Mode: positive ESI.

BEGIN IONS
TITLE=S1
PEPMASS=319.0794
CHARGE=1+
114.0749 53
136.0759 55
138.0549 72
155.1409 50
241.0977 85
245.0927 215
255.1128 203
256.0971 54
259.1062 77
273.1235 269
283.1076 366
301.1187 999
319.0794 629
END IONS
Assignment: The ion is C14H16NaO7+. Another ion of the same compound would help confirm this. Much of the strong signal is not assigned to this ion. Retention time: 156 s.

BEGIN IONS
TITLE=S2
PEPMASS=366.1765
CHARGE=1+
85.0286 999 C4H5O2+
87.0078 128 C3H3O3+
97.0285 323 C5H5O2+
99.0442 86 C5H7O2+
105.0184 763 C3H5O4+
109.0285 232 C6H5O2+
111.0984 52
127.0391 749 C6H7O3+
145.0497 284 C6H9O4+
147.0290 69 C5H7O5+
159.0289 83 C6H7O5+
231.0499 301
274.0938 61
299.6860 64
END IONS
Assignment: [M+NH4]+ of C15H24O9; a weak lead is CCC=CCCOC1OC(COC(=O)CC(=O)O)C(O)C(O)C1O or something close to it. Confidence 0.51. Retention time: 162 s.
Possible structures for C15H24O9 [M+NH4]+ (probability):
CCC=CCCOC1OC(COC(=O)CC(=O)O)C(O)C(O)C1O: 0.43
not listed: 0.57

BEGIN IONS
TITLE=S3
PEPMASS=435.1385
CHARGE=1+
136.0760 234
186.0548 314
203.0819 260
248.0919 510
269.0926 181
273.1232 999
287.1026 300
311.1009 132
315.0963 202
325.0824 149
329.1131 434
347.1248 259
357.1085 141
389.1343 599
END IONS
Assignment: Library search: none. Formula: undetermined. Small ions: 136.0760 C8H10NO+. Retention time: 163 s.

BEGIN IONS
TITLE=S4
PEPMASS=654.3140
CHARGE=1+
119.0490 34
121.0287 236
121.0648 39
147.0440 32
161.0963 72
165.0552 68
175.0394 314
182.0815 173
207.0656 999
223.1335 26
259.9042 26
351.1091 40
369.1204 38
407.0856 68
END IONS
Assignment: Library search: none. Tentative formulas, best first: C32H48NO13+ (85% of fragment height). The first would be C32H44O13 as [M+NH4]+. If C32H48NO13+: peaks explained: 351.1091 C17H19O8+, 207.0656 C11H11O4+, 182.0815 C9H12NO3+, 175.0394 C10H7O3+, 165.0552 C9H9O3+, 161.0963 C11H13O+, 121.0287 C7H5O2+. Retention time: 174 s.

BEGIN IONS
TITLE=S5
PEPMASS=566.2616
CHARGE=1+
145.0287 25
145.1014 37
147.0442 101 C9H7O2+
147.1171 56 C11H15+
163.0393 999 C9H7O3+
181.0498 56 C9H9O4+
189.1277 185 C13H17O+
207.1383 42 C13H19O2+
307.0816 44 C15H15O7+
325.0921 83 C15H17O8+
END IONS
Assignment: [M+NH4]+ of C28H36O11; a weak lead is CC(=O)C=CC1=C(C)C(O)C(OC2OC(COC(=O)C=Cc3ccc(O)c(O)c3)C(O)C(O)C2O)CC1(C)C or something close to it. Confidence 0.51. Retention time: 176 s.
Possible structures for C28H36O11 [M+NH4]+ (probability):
CC(=O)C=CC1=C(C)C(O)C(OC2OC(COC(=O)C=Cc3ccc(O)c(O)c3)C(O)C(O)C2O)CC1(C)C: 0.27
CC1=CC(=O)CC(C)(C)C1(O)C=CC(C)OC1OC(COC(=O)C=Cc2ccc(O)c(O)c2)C(O)C(O)C1O: 0.25
not listed: 0.48

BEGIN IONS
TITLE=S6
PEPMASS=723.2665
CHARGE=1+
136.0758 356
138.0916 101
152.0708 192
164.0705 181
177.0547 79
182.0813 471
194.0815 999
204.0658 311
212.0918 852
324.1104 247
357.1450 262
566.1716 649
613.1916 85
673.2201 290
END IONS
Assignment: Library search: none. Formula: undetermined. Small ions: 152.0708 C8H10NO2+, 138.0916 C8H12NO+, 136.0758 C8H10NO+. Retention time: 180 s.

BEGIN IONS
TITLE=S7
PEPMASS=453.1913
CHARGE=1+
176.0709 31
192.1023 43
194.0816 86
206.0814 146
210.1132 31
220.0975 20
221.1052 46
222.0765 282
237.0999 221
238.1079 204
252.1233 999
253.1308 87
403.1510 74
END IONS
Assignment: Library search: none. Tentative formulas, best first: C18H33N2O9S+ (93% of fragment height). Retention time: 183 s.

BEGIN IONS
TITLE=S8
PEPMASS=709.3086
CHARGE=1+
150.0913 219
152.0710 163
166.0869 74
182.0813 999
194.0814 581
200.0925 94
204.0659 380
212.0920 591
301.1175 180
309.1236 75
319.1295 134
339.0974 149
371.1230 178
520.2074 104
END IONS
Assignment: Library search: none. Formula: undetermined. Small ions: 166.0869 C9H12NO2+, 152.0710 C8H10NO2+. Retention time: 209 s.

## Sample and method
Organism: Cucumis melo (melon)
MS platform: Q Exactive
Sample metadata: material: leaves; treatment: co-inoculation Pseudomonas chlororaphis 1606 + Bacillus subtilis 3610; time: 5 days
Data set: bacterized leaves
Keywords: Leaves changes after bacterization
